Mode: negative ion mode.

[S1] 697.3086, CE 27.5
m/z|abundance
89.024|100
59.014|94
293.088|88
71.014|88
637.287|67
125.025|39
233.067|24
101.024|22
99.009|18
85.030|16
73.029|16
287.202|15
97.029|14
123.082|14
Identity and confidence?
Tentative composition C34H49O15-. Confidence 0.63.
Annotated peaks: 637.287 = C32H45O13- loss of C2H4O2 | 293.088 = C11H17O9- | 287.202 = C19H27O2- | 233.067 = C9H13O7- | 125.025 = C6H5O3- | 123.082 = C8H11O- | 101.024 = C4H5O3- | 99.009 = C4H3O3- | 97.029 = C5H5O2- | 89.024 = C3H5O3- | 85.030 = C4H5O2- | 73.029 = C3H5O2- | 71.014 = C3H3O2- | 59.014 = C2H3O2-

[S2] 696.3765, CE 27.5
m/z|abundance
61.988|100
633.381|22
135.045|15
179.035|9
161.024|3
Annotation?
Ranked ion formulas (unconfirmed): C39H54NO10-, score 0.25.

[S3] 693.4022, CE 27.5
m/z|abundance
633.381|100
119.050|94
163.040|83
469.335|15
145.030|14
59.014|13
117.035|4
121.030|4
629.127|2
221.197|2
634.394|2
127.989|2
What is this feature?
Precursor loses C2H4O2 to 633.381. Low-mass fragments fit 59.014 C2H3O2-. Ranked ion formulas (unconfirmed): C42H53N4O5-, score 0.14.

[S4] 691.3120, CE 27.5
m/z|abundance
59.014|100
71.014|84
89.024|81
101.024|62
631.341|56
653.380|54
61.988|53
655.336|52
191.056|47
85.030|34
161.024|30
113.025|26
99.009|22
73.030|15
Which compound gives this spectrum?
Precursor loses HCl to 655.336. Low-mass fragments fit 113.025 C5H5O3-, 101.024 C4H5O3-, 99.009 C4H3O3-, 89.024 C3H5O3-, 85.030 C4H5O2-, 73.030 C3H5O2-, 71.014 C3H3O2-, 59.014 C2H3O2-. Commonly read as 113.025 (hexuronic acid or hexose fragment), 89.024 (lactate), though other structures fit.

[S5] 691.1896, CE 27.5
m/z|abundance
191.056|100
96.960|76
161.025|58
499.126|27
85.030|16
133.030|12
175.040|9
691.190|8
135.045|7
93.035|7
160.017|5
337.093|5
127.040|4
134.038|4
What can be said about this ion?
Low-mass fragments fit 93.035 C6H5O-, 85.030 C4H5O2-.

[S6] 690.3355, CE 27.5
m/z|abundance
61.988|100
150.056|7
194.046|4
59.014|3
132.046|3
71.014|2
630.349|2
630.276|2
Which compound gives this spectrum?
Ranked ion formulas (unconfirmed): C32H52NO15-, score 0.46.

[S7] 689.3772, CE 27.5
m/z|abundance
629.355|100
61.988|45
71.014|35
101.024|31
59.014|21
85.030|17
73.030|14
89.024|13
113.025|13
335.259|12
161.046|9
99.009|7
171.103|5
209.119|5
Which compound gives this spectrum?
Tentative composition C34H57O14-. Confidence 0.63.
Annotated peaks: 629.355 = C32H53O12- loss of C2H4O2 | 335.259 = C21H35O3- | 209.119 = C12H17O3- | 171.103 = C9H15O3- | 161.046 = C6H9O5- | 113.025 = C5H5O3- | 101.024 = C4H5O3- | 99.009 = C4H3O3- | 89.024 = C3H5O3- | 85.030 = C4H5O2- | 73.030 = C3H5O2- | 71.014 = C3H3O2- | 59.014 = C2H3O2-

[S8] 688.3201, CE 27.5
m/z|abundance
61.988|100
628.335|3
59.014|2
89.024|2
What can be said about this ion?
Ranked ion formulas (unconfirmed): C32H50NO15-, score 0.38.

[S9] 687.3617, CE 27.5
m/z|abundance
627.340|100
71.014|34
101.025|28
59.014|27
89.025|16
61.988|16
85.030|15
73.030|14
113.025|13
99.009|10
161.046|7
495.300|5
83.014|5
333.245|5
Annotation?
Tentative composition C34H55O14-. Confidence 0.51.
Annotated peaks: 627.340 = C32H51O12- loss of C2H4O2 | 161.046 = C6H9O5- | 113.025 = C5H5O3- | 101.025 = C4H5O3- | 99.009 = C4H3O3- | 89.025 = C3H5O3- | 85.030 = C4H5O2- | 83.014 = C4H3O2- | 73.030 = C3H5O2- | 71.014 = C3H3O2- | 59.014 = C2H3O2-

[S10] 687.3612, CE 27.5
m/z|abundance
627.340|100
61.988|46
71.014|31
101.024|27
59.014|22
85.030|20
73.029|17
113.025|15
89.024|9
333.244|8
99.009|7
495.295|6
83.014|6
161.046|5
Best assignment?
Tentative composition C34H55O14-. Confidence 0.51.
Annotated peaks: 627.340 = C32H51O12- loss of C2H4O2 | 495.295 = C27H43O8- | 333.244 = C21H33O3- | 161.046 = C6H9O5- | 113.025 = C5H5O3- | 101.024 = C4H5O3- | 99.009 = C4H3O3- | 89.024 = C3H5O3- | 85.030 = C4H5O2- | 83.014 = C4H3O2- | 73.029 = C3H5O2- | 71.014 = C3H3O2- | 59.014 = C2H3O2-

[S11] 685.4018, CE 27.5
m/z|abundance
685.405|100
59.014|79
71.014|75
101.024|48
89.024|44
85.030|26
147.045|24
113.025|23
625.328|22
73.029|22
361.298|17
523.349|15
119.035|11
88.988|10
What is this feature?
Ion C32H61O15-, likely [M-H]- of C32H62O15; structure open. Confidence 0.89.
Annotated peaks: 685.405 = C32H61O15- precursor | 523.349 = C26H51O10- | 147.045 = C9H7O2- | 119.035 = C4H7O4- | 113.025 = C5H5O3- | 101.024 = C4H5O3- | 89.024 = C3H5O3- | 88.988 = C2HO4- | 85.030 = C4H5O2- | 73.029 = C3H5O2- | 71.014 = C3H3O2- | 59.014 = C2H3O2-

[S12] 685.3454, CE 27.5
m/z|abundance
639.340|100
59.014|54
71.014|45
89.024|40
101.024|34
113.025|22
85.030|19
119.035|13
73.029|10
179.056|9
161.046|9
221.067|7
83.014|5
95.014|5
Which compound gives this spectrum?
Tentative composition C34H53O14-. Class: Steroids and steroid derivatives. Confidence 0.73.
Annotated peaks: 639.340 = C33H51O12- loss of CH2O2 | 221.067 = C8H13O7- | 179.056 = C6H11O6- | 161.046 = C6H9O5- | 119.035 = C4H7O4- | 113.025 = C5H5O3- | 101.024 = C4H5O3- | 95.014 = C5H3O2- | 89.024 = C3H5O3- | 85.030 = C4H5O2- | 83.014 = C4H3O2- | 73.029 = C3H5O2- | 71.014 = C3H3O2- | 59.014 = C2H3O2-

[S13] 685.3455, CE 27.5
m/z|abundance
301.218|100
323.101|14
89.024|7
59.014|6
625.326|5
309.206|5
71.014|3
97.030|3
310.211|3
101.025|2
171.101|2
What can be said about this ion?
Low-mass fragments fit 89.024 C3H5O3-, 59.014 C2H3O2-. Ranked ion formulas (unconfirmed): C35H49N4O10-, score 0.08.

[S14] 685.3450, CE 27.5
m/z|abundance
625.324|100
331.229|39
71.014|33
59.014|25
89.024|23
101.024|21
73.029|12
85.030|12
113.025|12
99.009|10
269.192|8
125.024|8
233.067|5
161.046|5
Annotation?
Tentative composition C34H53O14-. Confidence 0.81.
Annotated peaks: 625.324 = C32H49O12- loss of C2H4O2 | 331.229 = C21H31O3- | 269.192 = C19H25O- | 233.067 = C9H13O7- | 161.046 = C6H9O5- | 125.024 = C6H5O3- | 113.025 = C5H5O3- | 101.024 = C4H5O3- | 99.009 = C4H3O3- | 89.024 = C3H5O3- | 85.030 = C4H5O2- | 73.029 = C3H5O2- | 71.014 = C3H3O2- | 59.014 = C2H3O2-

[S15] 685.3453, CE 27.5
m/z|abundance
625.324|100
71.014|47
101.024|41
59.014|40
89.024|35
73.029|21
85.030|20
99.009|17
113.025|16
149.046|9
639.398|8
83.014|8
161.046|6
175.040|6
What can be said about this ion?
Tentative composition C34H53O14-. Confidence 0.81.
Annotated peaks: 625.324 = C32H49O12- loss of C2H4O2 | 175.040 = C10H7O3- | 161.046 = C6H9O5- | 149.046 = C5H9O5- | 113.025 = C5H5O3- | 101.024 = C4H5O3- | 99.009 = C4H3O3- | 89.024 = C3H5O3- | 85.030 = C4H5O2- | 83.014 = C4H3O2- | 73.029 = C3H5O2- | 71.014 = C3H3O2- | 59.014 = C2H3O2-

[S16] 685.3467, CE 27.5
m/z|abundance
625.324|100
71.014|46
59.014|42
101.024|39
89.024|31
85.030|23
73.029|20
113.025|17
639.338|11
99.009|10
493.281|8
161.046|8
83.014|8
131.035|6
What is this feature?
Tentative composition C34H53O14-. Confidence 0.81.
Annotated peaks: 639.338 = C33H51O12- loss of CH2O2 | 625.324 = C32H49O12- loss of C2H4O2 | 493.281 = C27H41O8- | 161.046 = C6H9O5- | 131.035 = C5H7O4- | 113.025 = C5H5O3- | 101.024 = C4H5O3- | 99.009 = C4H3O3- | 89.024 = C3H5O3- | 85.030 = C4H5O2- | 83.014 = C4H3O2- | 73.029 = C3H5O2- | 71.014 = C3H3O2- | 59.014 = C2H3O2-

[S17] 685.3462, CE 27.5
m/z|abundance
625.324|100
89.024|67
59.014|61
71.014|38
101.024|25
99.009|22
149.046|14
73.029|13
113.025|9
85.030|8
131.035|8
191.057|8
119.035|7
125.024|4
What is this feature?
Tentative composition C34H53O14-. Confidence 0.81.
Annotated peaks: 625.324 = C32H49O12- loss of C2H4O2 | 191.057 = C7H11O6- | 149.046 = C5H9O5- | 131.035 = C5H7O4- | 119.035 = C4H7O4- | 113.025 = C5H5O3- | 101.024 = C4H5O3- | 99.009 = C4H3O3- | 89.024 = C3H5O3- | 85.030 = C4H5O2- | 73.029 = C3H5O2- | 71.014 = C3H3O2- | 59.014 = C2H3O2-

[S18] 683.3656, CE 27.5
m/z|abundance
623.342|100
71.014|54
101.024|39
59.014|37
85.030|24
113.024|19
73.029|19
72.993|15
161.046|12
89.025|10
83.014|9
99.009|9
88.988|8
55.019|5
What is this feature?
Tentative composition C35H55O13-. Confidence 0.65.
Annotated peaks: 161.046 = C6H9O5- | 113.024 = C5H5O3- | 101.024 = C4H5O3- | 99.009 = C4H3O3- | 89.025 = C3H5O3- | 88.988 = C2HO4- | 85.030 = C4H5O2- | 83.014 = C4H3O2- | 73.029 = C3H5O2- | 72.993 = C2HO3- | 71.014 = C3H3O2- | 59.014 = C2H3O2- | 55.019 = C3H3O-

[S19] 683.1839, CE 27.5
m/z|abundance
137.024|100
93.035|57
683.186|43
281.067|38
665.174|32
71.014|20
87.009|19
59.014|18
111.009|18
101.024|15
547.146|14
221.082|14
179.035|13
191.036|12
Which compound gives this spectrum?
Ion C30H35O18-, likely [M-H]- of C30H36O18; structure open. Confidence 0.84.
Annotated peaks: 683.186 = C30H35O18- precursor | 665.174 = C30H33O17- loss of H2O | 547.146 = C26H27O13- | 281.067 = C13H13O7- | 221.082 = C12H13O4- | 179.035 = C9H7O4- | 137.024 = C7H5O3- | 111.009 = C5H3O3- | 101.024 = C4H5O3- | 93.035 = C6H5O- | 87.009 = C3H3O3- | 71.014 = C3H3O2- | 59.014 = C2H3O2-

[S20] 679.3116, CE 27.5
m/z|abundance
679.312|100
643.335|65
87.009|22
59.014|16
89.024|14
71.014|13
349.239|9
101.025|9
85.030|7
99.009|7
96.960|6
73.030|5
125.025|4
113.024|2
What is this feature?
Precursor loses HCl to 643.335. Low-mass fragments fit 125.025 C6H5O3-, 101.025 C4H5O3-, 99.009 C4H3O3-, 89.024 C3H5O3-, 87.009 C3H3O3-, 85.030 C4H5O2-, 73.030 C3H5O2-, 71.014 C3H3O2-, 59.014 C2H3O2-. Commonly read as 89.024 (lactate), though other structures fit.

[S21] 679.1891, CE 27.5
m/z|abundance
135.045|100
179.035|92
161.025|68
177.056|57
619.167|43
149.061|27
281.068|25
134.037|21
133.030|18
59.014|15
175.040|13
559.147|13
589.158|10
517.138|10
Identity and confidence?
Precursor loses C2H4O2 to 619.167. Ranked ion formulas (unconfirmed): C31H35O17-, score 0.65; C42H32O7P-, score 0.12. The first would be C31H36O17 as [M-H]-. If C31H35O17-: peaks explained: 619.167 C29H31O15-, 589.158 C28H29O14-, 559.147 C27H27O13-, 281.068 C13H13O7-, 179.035 C9H7O4-, 177.056 C10H9O3-, 175.040 C10H7O3-, 161.025 C9H5O3-, 149.061 C9H9O2-, 135.045 C8H7O2-, 133.030 C8H5O2-, 59.014 C2H3O2-.

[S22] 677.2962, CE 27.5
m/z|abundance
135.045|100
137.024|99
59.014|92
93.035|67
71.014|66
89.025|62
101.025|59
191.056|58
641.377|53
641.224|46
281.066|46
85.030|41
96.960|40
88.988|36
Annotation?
Ranked ion formulas (unconfirmed): C38H45O11-, score 0.78. If C38H45O11-: main product ions: 281.066 C13H13O7-, 191.056 C7H11O6-, 137.024 C7H5O3-, 135.045 C8H7O2-, 101.025 C4H5O3-, 93.035 C6H5O-, 89.025 C3H5O3-, 88.988 C2HO4-, 85.030 C4H5O2-, 71.014 C3H3O2-, 59.014 C2H3O2-.

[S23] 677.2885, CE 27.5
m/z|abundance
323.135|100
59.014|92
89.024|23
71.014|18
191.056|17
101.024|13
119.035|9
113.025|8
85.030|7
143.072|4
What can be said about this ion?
Low-mass fragments fit 119.035 C4H7O4-, 113.025 C5H5O3-, 101.024 C4H5O3-, 89.024 C3H5O3-, 85.030 C4H5O2-, 71.014 C3H3O2-, 59.014 C2H3O2-. Commonly read as 89.024 (lactate), though other structures fit. Ranked ion formulas (unconfirmed): C27H49O19-, score 0.35; C28H45N4O15-, score 0.30.

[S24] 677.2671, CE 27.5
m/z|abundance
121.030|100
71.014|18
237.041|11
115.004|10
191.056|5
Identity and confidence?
Ranked ion formulas (unconfirmed): C30H45O17-, score 0.73; C31H49O12S2-, score 0.14; C31H41N4O13-, score 0.11. If C30H45O17-: main product ions: 237.041 C11H9O6-, 191.056 C7H11O6-, 121.030 C7H5O2-, 115.004 C4H3O4-, 71.014 C3H3O2-.

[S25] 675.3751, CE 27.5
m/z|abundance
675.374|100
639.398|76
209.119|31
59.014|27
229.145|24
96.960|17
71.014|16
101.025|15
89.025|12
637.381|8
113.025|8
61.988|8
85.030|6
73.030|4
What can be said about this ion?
Precursor loses HCl to 639.398. Low-mass fragments fit 113.025 C5H5O3-, 101.025 C4H5O3-, 89.025 C3H5O3-, 85.030 C4H5O2-, 71.014 C3H3O2-, 59.014 C2H3O2-. Commonly read as 89.025 (lactate), though other structures fit.

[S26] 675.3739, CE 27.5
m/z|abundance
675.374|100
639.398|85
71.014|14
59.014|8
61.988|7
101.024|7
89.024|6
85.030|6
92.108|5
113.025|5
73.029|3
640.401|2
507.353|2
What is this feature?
Precursor loses HCl to 639.398. Low-mass fragments fit 113.025 C5H5O3-, 101.024 C4H5O3-, 89.024 C3H5O3-, 85.030 C4H5O2-, 71.014 C3H3O2-, 59.014 C2H3O2-.

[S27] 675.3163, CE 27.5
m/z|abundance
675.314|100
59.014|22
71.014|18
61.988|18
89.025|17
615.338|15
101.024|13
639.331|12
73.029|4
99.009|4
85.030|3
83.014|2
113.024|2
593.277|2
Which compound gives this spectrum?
Low-mass fragments fit 113.024 C5H5O3-, 101.024 C4H5O3-, 99.009 C4H3O3-, 89.025 C3H5O3-, 85.030 C4H5O2-, 83.014 C4H3O2-, 73.029 C3H5O2-, 71.014 C3H3O2-, 59.014 C2H3O2-. Commonly read as 89.025 (lactate), though other structures fit.

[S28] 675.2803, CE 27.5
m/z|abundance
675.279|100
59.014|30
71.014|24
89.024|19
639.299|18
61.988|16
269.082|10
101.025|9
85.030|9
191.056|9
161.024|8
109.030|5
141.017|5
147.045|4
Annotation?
Low-mass fragments fit 109.030 C6H5O2-, 101.025 C4H5O3-, 89.024 C3H5O3-, 85.030 C4H5O2-, 71.014 C3H3O2-, 59.014 C2H3O2-. Commonly read as 89.024 (lactate), though other structures fit.

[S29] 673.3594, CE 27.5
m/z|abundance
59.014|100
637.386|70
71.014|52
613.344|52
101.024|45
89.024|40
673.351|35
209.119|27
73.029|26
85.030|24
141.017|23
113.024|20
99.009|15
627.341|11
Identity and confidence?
Tentative composition C37H53O11-. Confidence 0.51.
Annotated peaks: 209.119 = C12H17O3- | 113.024 = C5H5O3- | 101.024 = C4H5O3- | 99.009 = C4H3O3- | 89.024 = C3H5O3- | 85.030 = C4H5O2- | 73.029 = C3H5O2- | 71.014 = C3H3O2- | 59.014 = C2H3O2-

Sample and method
Organism listed for the study: Crataegus pinnatifida
Mass spectrometer: Q Exactive
Study: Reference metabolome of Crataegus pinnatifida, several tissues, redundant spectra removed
